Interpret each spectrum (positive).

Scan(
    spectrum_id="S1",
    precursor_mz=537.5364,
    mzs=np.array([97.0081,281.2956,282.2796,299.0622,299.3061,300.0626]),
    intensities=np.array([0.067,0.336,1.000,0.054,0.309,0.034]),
    ann=["","C18H37N2+","C18H36NO+","","C18H39N2O+",""]
)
Likely N-[2-(hexadecanoylamino)ethyl]hexadecanamide, CCCCCCCCCCCCCCCC(=O)NCCNC(=O)CCCCCCCCCCCCCCC or a close isomer (C34H68N2O2, [M+H]+). Elutes at 17.3 min. Collision energy 27.5.
Ranked candidates for C34H68N2O2 [M+H]+: N-[2-(hexadecanoylamino)ethyl]hexadecanamide, CCCCCCCCCCCCCCCC(=O)NCCNC(=O)CCCCCCCCCCCCCCC 73%; 2-hexyl-N-[2-(2-hexyldecanoylamino)ethyl]decanamide, CCCCCCCCC(CCCCCC)C(=O)NCCNC(=O)C(CCCCCC)CCCCCCCC 4%; none of these 23%

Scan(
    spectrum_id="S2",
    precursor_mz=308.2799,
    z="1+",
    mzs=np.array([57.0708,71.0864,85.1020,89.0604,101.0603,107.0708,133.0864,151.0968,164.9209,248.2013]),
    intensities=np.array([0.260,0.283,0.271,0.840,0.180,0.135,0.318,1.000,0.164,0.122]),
    ann=["C4H9+","C5H11+","C6H13+","","C5H9O2+","C4H11O3+","","C6H15O4+ (loss of C10H23N)","",""]
)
[M+NH4]+ of C16H34O4; a weak lead is 2-[2-(2-decoxyethoxy)ethoxy]ethanol, CCCCCCCCCCOCCOCCOCCO or something close to it. Class: Organooxygen compounds. Elutes at 17.3 min. Collision energy 27.5.
Ranked candidates for C16H34O4 [M+NH4]+: 2-[2-(2-decoxyethoxy)ethoxy]ethanol, CCCCCCCCCCOCCOCCOCCO 39%; 2-[2-(2-decan-2-yloxyethoxy)ethoxy]ethanol, CCCCCCCCC(C)OCCOCCOCCO 18%; none of these 43%

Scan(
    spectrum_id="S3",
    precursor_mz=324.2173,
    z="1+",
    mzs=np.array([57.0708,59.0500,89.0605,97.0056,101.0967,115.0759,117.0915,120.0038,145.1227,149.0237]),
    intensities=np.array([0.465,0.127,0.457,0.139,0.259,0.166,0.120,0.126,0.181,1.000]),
    ann=["C4H9+","C3H7O+","","","C6H13O+","C6H11O2+","C6H13O2+","","C8H17O2+ (loss of C10H13NO2)","C8H5O3+ (loss of C10H25NO)"]
)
Best ion formula, uncertain: C18H30NO4+. Elutes at 17.4 min. Collision energy 27.5.

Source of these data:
Source: Homo sapiens
Acquired on: Thermo Q Exactive Orbitrap
Preparation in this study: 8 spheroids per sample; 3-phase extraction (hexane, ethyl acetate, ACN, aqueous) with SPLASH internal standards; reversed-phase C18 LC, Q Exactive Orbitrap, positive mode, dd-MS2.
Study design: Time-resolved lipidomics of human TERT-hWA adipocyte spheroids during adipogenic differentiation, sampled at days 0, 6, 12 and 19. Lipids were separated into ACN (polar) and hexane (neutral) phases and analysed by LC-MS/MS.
Material: Adipocyte spheroids
Strain: TERT-hWA
Time: day 12
Extract: ACN phase
Treatment: adipogenic differentiation cocktail
Method: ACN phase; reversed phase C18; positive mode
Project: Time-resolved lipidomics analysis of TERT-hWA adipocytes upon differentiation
